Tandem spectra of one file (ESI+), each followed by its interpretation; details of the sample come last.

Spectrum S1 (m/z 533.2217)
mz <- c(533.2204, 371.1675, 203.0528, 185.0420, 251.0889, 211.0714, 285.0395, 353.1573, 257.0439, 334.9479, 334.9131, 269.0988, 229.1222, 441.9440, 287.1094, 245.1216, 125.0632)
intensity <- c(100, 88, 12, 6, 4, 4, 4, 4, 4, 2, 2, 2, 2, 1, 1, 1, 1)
assignment <- c("precursor", "C16H28NaO8+", "C6H12NaO6+", "C6H10NaO5+", "C11H16NaO5+", NA, "C15H9O6+", "C16H26NaO7+", "C14H9O5+", NA, NA, NA, NA, NA, NA, NA, NA)
Interpretation: Likely formula C22H38O13 ([M+Na]+, ion C22H38NaO13+). Likely class: Saccharolipids. Confidence 0.97. RT = 5.7 min.
Chance of each structure for C22H38O13 [M+Na]+: CC(C)CC(=O)OC1C(CO)OC(OC2(CO)OC(CO)C(O)C2O)C(OC(=O)CC(C)C)C1O 0.07 | CCC(C)C(=O)OC1C(O)C(OC2(CO)OC(CO)C(O)C2O)OC(CO)C1OC(=O)CC(C)C 0.06 | CC(C)CC(=O)OC1C(CO)OC(OC2(CO)OC(CO)C(O)C2O)C(O)C1OC(=O)CC(C)C 0.06 | CCC(C)C(=O)OC1C(CO)OC(OC2(CO)OC(CO)C(O)C2O)C(OC(=O)C(C)CC)C1O 0.05 | something else 0.76

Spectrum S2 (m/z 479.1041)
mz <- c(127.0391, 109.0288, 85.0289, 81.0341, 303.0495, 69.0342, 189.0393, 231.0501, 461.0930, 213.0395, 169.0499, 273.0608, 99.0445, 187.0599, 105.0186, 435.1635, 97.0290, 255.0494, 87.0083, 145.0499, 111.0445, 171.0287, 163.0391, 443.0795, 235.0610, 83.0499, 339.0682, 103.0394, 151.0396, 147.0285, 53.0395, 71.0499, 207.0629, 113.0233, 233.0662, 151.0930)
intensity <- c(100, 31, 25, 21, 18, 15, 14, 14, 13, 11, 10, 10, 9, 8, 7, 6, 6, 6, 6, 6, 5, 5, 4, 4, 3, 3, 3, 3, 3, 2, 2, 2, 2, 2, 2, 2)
assignment <- c("C6H7O3+", "C6H5O2+", "C4H5O2+", "C5H5O+", "C15H11O7+", "C4H5O+", "C7H9O6+", "C9H11O7+", "C18H21O14+", "C9H9O6+", "C8H9O4+", "C11H13O8+", "C5H7O2+", "C8H11O5+", "C3H5O4+", NA, "C5H5O2+", "C11H11O7+", "C3H3O3+", "C6H9O4+", "C6H7O2+", "C7H7O5+", "C9H7O3+", NA, NA, NA, NA, NA, NA, NA, NA, NA, NA, NA, NA, NA)
Interpretation: Likely formula C18H22O15 ([M+H]+, ion C18H23O15+). Confidence 0.75. RT = 5.8 min

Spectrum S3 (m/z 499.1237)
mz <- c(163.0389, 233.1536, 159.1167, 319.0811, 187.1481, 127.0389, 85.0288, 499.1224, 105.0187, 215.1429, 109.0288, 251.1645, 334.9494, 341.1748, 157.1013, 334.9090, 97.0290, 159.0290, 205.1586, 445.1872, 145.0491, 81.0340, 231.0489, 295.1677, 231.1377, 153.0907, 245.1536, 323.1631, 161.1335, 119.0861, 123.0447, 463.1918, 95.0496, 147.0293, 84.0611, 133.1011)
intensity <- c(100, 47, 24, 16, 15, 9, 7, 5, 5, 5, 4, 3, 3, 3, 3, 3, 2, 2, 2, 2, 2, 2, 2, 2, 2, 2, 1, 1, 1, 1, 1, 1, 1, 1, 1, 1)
assignment <- c("C9H7O3+", NA, "C12H15+", "C16H15O7+", NA, "C6H7O3+", "C4H5O2+", "precursor", "C3H5O4+", NA, "C6H5O2+", NA, NA, NA, NA, NA, NA, NA, NA, NA, NA, NA, NA, NA, NA, NA, NA, NA, NA, NA, NA, NA, NA, NA, NA, NA)
Interpretation: The ion is C25H23O11+. A better scan would help confirm this. Confidence 0.94. RT = 5.8 min

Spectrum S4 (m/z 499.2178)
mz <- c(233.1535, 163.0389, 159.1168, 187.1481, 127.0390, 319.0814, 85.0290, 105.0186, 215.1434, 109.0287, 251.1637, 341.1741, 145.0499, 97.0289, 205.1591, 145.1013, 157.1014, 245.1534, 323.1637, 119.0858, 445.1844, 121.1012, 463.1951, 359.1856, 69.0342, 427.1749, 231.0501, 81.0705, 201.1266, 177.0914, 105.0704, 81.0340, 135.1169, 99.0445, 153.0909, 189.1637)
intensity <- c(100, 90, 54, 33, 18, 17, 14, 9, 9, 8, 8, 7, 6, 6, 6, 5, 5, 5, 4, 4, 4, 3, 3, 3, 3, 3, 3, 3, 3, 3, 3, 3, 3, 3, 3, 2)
assignment <- c("C15H21O2+", "C9H7O3+", "C12H15+", "C14H19+", "C6H7O3+", NA, "C4H5O2+", "C3H5O4+", "C15H19O+", "C6H5O2+", "C15H23O3+", "C21H25O4+", "C6H9O4+", "C5H5O2+", "C14H21O+", "C11H13+", "C12H13+", "C16H21O2+", "C21H23O3+", "C9H11+", "C24H29O8+", NA, NA, NA, NA, NA, NA, NA, NA, NA, NA, NA, NA, NA, NA, NA)
Interpretation: Likely formula C24H34O11 ([M+H]+, ion C24H35O11+). Likely class: Prenol lipids. Confidence 0.83. RT = 5.8 min

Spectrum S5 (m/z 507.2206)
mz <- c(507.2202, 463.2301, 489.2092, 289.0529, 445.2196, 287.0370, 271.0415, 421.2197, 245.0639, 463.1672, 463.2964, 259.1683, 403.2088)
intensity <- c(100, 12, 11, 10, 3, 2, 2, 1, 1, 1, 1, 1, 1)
assignment <- c("precursor", "C23H36NaO8+", "C24H34NaO9+", "C9H14NaO9+", "C23H34NaO7+", "C9H12NaO9+", "C9H12NaO8+", "C21H34NaO7+", "C8H14NaO7+", NA, NA, NA, "C21H32NaO6+")
Interpretation: Likely formula C24H36O10 ([M+Na]+, ion C24H36NaO10+). Confidence 0.76. RT = 5.8 min

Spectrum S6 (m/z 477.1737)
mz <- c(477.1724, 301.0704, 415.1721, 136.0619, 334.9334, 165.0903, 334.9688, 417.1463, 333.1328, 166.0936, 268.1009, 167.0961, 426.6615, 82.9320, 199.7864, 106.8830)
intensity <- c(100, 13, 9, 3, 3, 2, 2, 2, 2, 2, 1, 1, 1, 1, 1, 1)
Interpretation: Best ion formula, uncertain: C22H30NaO10+. A better scan would help confirm this. RT = 5.9 min

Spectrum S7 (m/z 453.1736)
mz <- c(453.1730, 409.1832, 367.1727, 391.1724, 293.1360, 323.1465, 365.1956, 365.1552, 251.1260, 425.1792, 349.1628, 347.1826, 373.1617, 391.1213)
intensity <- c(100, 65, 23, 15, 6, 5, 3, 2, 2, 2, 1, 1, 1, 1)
assignment <- c("precursor", "C19H30NaO8+", "C17H28NaO7+", "C19H28NaO7+", "C14H22NaO5+", "C15H24NaO6+", NA, NA, NA, NA, NA, NA, NA, NA)
Interpretation: Best ion formula, uncertain: C20H30NaO10+. A better scan would help confirm this. Confidence 0.57. RT = 5.9 min.
Chance of each structure for C20H30O10 [M+Na]+: C=CC1C(OC2OC(CO)C(O)C(O)C2O)OC=C2C(=O)OC(OCCCC)CC21 0.12 | C=CC1C(OC2OC(CO)C(O)C(O)C2O)OC=C(C(=O)OCCCC)C1CC=O 0.05 | something else 0.83

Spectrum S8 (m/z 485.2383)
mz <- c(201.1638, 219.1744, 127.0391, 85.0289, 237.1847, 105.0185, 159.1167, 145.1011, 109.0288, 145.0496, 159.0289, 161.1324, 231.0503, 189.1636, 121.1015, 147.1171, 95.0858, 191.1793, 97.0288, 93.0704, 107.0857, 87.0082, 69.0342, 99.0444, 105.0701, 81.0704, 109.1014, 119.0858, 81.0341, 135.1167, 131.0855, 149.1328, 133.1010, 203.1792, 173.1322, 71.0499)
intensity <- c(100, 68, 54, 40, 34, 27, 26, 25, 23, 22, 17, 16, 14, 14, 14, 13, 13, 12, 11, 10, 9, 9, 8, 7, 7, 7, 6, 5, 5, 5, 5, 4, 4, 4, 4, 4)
assignment <- c("C15H21+", "C15H23O+", "C6H7O3+", "C4H5O2+", "C15H25O2+", "C3H5O4+", "C12H15+", "C11H13+", "C6H5O2+", "C6H9O4+", "C6H7O5+", "C12H17+", "C9H11O7+", "C14H21+", "C9H13+", "C11H15+", "C7H11+", "C14H23+", "C5H5O2+", "C7H9+", "C8H11+", "C3H3O3+", "C4H5O+", "C5H7O2+", "C8H9+", "C6H9+", "C8H13+", "C9H11+", "C5H5O+", "C10H15+", "C10H11+", "C11H17+", "C10H13+", "C15H23+", NA, NA)
Interpretation: Likely formula C24H36O10 ([M+H]+, ion C24H37O10+). Confidence 0.78. RT = 6.0 min

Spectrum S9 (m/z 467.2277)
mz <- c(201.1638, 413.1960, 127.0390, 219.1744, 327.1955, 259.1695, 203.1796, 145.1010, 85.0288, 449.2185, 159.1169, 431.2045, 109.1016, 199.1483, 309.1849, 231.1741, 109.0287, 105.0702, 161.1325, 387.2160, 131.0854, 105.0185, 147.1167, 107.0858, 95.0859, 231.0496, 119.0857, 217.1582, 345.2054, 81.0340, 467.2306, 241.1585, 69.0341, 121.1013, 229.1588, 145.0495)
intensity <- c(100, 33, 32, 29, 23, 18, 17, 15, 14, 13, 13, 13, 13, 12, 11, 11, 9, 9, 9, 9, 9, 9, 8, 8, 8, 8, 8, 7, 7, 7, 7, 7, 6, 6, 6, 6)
assignment <- c("C15H21+", "C24H29O6+", "C6H7O3+", "C15H23O+", "C21H27O3+", "C17H23O2+", "C15H23+", "C11H13+", "C4H5O2+", "C24H33O8+", "C12H15+", NA, "C8H13+", "C15H19+", "C21H25O2+", "C16H23O+", "C6H5O2+", "C8H9+", "C12H17+", "C23H31O5+", "C10H11+", "C3H5O4+", "C11H15+", "C8H11+", "C7H11+", "C9H11O7+", "C9H11+", "C15H21O+", "C21H29O4+", "C5H5O+", "precursor", "C17H21O+", "C4H5O+", "C9H13+", "C16H21O+", "C6H9O4+")
Interpretation: Best ion formula, uncertain: C24H35O9+. A better scan would help confirm this. Confidence 0.74. RT = 6.0 min

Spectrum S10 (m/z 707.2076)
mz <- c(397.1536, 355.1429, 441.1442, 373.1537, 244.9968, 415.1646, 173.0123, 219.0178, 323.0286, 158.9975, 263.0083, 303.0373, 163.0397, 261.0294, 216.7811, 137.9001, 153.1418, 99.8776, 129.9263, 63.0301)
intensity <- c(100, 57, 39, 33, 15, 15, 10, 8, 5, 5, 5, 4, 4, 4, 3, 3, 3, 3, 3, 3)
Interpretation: Ranked ion formulas (unconfirmed): C26H45O18P2+ 0.37; C31H41NaO15P+ 0.14. RT = 6.0 min

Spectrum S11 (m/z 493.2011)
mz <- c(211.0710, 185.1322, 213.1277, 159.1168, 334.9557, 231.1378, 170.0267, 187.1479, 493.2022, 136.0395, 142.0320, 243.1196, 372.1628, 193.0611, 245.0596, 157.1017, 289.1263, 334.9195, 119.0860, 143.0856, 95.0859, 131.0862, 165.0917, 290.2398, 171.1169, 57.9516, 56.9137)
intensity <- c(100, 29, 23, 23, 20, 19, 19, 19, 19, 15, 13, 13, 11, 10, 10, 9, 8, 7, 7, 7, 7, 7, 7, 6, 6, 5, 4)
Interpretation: By mass alone: 171.1169 C13H15+, 165.0917 C10H13O2+, 159.1168 C12H15+, 157.1017 C12H13+, 143.0856 C11H11+, 131.0862 C10H11+, 119.0860 C9H11+, 95.0859 C7H11+. RT = 6.0 min

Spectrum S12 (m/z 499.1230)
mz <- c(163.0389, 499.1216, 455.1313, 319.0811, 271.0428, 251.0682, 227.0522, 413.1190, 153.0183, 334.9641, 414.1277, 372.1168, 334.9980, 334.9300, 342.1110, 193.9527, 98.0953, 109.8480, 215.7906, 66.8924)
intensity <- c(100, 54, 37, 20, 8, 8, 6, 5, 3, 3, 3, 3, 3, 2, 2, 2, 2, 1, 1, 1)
assignment <- c("C9H7O3+", "precursor", "C22H24NaO9+", "C16H15O7+", "C9H12NaO8+", "C14H12NaO3+", "C8H12NaO6+", "C20H22NaO8+", NA, NA, NA, NA, NA, NA, NA, NA, NA, NA, NA, NA)
Interpretation: Best ion formula, uncertain: C23H24NaO11+. Confidence 0.57. RT = 6.2 min

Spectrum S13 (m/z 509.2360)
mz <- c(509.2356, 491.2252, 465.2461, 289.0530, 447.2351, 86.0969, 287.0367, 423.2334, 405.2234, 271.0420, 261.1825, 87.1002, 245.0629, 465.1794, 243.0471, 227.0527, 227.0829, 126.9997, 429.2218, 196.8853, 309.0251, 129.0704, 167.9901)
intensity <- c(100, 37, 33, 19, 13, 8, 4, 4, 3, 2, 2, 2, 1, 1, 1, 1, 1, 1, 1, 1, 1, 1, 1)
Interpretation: Mass differences fit H2O to 491.2252, CO2 to 465.2461. By mass alone: 86.0969 C5H12N+. Possible markers: 86.0969 (leucine or isoleucine immonium). RT = 6.2 min

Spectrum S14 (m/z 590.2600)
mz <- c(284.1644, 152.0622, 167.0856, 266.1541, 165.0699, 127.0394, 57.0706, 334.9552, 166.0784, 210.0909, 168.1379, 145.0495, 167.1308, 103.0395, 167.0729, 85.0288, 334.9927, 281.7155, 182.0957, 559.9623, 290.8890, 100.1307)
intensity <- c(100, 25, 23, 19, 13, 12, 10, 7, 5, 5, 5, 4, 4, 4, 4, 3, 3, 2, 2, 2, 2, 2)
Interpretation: Mass differences fit C12H20O10 to 266.1541. Ranked ion formulas (unconfirmed): C30H40NO11+ 0.58. Under C30H40NO11+: fragment formulas: 284.1644 C18H22NO2+, 266.1541 C18H20NO+, 210.0909 C14H12NO+, 168.1379 C10H18NO+, 167.0856 C13H11+, 165.0699 C13H9+, 145.0495 C6H9O4+, 127.0394 C6H7O3+, 57.0706 C4H9+. RT = 6.2 min

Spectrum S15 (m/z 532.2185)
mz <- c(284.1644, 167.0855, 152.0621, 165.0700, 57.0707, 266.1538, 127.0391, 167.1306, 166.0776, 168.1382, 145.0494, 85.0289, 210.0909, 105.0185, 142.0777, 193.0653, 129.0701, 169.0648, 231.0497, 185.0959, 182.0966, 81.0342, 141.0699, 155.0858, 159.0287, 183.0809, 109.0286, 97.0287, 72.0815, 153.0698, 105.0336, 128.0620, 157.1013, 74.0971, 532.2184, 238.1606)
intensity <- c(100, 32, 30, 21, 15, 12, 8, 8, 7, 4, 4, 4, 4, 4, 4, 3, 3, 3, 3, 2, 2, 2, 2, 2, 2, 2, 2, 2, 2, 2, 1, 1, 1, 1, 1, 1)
assignment <- c("C18H22NO2+", "C13H11+", "C12H8+•", "C13H9+", "C4H9+", "C18H20NO+", "C6H7O3+", NA, NA, "C10H18NO+", NA, NA, NA, NA, NA, NA, NA, NA, NA, NA, NA, NA, NA, NA, NA, NA, NA, NA, NA, NA, NA, NA, NA, NA, "precursor", NA)
Interpretation: Best ion formula, uncertain: C27H34NO10+. Confidence 0.55. RT = 6.3 min

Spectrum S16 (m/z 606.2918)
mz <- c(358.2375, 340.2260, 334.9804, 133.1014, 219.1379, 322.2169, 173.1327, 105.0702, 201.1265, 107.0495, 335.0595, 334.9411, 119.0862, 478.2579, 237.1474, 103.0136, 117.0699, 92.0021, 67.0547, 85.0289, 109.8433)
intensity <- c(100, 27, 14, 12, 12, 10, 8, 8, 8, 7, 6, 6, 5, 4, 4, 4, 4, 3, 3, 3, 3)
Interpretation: By mass alone: 173.1327 C13H17+, 133.1014 C10H13+, 107.0495 C7H7O+, 105.0702 C8H9+. RT = 6.3 min

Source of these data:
Organism or sample type: Chrysanthemum
Instrument: Orbitrap Fusion
Study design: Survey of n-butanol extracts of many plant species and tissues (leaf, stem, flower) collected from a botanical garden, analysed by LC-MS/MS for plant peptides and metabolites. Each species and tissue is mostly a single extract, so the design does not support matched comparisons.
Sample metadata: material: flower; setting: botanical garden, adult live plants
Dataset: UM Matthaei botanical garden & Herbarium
Tags: Plant peptides
